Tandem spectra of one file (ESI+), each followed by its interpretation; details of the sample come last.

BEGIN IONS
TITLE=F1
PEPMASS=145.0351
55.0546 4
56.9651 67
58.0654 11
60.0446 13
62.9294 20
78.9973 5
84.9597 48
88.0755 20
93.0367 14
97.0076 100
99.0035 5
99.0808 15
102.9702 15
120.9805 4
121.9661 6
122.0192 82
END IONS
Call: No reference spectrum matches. Formula: undetermined. Observed at 4.0 min.

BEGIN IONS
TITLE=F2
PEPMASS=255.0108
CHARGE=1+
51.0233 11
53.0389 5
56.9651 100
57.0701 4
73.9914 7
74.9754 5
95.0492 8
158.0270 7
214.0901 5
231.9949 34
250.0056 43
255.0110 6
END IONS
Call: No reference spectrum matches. Formula: undetermined. Low-mass fragments fit 51.0233 C4H3+. Observed at 3.9 min.

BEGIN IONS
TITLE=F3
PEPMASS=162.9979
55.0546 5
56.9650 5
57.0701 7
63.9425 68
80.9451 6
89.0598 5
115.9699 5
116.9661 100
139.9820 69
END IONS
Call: Likely inorganic or metal-containing ion. Observed at 3.9 min.

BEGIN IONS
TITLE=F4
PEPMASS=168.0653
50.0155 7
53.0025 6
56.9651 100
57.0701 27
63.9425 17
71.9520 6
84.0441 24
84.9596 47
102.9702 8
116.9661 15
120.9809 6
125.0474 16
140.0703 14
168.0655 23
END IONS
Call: Ion formula probably C8H10NO3+. This spectrum alone may not be enough to confirm it. Much of the strong signal is not assigned to this ion. Observed at 4.0 min.

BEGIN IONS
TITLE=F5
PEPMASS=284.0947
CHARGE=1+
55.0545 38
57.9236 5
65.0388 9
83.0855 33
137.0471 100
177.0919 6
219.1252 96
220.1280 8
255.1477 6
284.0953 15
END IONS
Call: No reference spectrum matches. Tentative formulas, best first: C13H18NO4S+ 0.83. Top candidate: [M+H]+ of C13H17NO4S. Assuming C13H18NO4S+: fragments: 83.0855 C6H11+, 65.0388 C5H5+, 55.0545 C4H7+. Observed at 3.9 min.

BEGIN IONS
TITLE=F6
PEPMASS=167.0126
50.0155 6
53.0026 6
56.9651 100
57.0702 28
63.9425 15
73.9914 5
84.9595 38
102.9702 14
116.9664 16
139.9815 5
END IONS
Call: Likely inorganic or metal-containing ion. Observed at 3.9 min.

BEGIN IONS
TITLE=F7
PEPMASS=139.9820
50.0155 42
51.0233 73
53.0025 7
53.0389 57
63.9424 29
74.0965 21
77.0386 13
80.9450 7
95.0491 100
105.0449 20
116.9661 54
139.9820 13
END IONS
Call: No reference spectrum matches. Formula: undetermined. Observed at 4.0 min.

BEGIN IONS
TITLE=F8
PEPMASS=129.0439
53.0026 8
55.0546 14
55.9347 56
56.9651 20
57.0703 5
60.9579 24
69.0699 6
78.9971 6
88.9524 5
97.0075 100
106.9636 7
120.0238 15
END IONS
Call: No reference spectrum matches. Formula: undetermined. Low-mass fragments fit 55.0546 C4H7+. Observed at 4.0 min.

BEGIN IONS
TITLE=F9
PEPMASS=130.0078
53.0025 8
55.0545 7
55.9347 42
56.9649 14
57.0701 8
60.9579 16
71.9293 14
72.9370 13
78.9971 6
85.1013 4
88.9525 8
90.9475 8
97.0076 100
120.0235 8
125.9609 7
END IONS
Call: Likely inorganic or metal-containing ion. Observed at 4.0 min.

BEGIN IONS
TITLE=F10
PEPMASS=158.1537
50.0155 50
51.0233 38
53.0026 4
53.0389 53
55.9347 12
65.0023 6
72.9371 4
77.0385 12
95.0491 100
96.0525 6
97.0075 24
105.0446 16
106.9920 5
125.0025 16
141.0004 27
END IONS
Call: Ion formula probably C9H20NO+. This spectrum alone may not be enough to confirm it. Much of the strong signal is not assigned to this ion. Observed at 4.0 min.

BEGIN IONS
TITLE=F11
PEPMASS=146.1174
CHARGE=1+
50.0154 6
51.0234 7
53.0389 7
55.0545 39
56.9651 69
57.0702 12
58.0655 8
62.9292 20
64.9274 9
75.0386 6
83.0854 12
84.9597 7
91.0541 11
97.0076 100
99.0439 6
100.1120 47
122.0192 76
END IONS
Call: The ion is C7H16NO2+. Much of the strong signal is not assigned to this ion. Observed at 3.9 min.

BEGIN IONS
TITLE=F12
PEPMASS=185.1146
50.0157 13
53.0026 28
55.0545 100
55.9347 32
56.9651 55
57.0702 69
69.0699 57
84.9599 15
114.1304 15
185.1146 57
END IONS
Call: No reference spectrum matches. Tentative formulas, best first: C8H18NaO3+ 0.10. Low-mass fragments fit 57.0702 C4H9+. Observed at 4.0 min.

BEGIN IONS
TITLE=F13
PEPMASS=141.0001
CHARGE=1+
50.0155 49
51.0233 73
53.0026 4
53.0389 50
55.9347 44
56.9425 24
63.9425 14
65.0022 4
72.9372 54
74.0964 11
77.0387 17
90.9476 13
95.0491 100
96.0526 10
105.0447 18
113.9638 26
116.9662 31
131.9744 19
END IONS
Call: The ion is C6H5O2S+. Possibly formed in the source. Much of the strong signal is not assigned to this ion. Observed at 4.0 min.

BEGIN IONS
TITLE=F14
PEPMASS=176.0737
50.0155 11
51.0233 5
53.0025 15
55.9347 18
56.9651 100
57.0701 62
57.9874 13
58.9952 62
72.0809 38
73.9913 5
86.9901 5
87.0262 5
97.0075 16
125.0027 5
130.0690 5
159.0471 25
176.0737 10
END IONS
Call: Ion formula probably C7H14NO2S+. Observed at 4.0 min.
Peaks: 176.0737 C7H14NO2S+ precursor; 159.0471 C7H11O2S+; 130.0690 C6H12NS+; 87.0262 C4H7S+; 86.9901 C3H3OS+; 72.0809 C4H10N+; 58.9952 C2H3S+; 57.0701 C4H9+; 53.0025 C3HO+; 51.0233 C4H3+; 50.0155 C4H2+•

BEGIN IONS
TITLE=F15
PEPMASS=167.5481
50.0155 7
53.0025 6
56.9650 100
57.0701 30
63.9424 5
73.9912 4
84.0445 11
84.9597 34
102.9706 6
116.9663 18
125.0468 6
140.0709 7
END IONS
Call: Likely inorganic or metal-containing ion. Observed at 4.0 min.

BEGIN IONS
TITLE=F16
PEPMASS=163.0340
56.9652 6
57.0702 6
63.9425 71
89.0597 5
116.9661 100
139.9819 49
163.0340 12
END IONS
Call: Likely inorganic or metal-containing ion. Observed at 4.0 min.

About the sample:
Species: Homo sapiens
Acquired on: Q Exactive
Clinical group: first episode psychosis
Material: plasma
Title: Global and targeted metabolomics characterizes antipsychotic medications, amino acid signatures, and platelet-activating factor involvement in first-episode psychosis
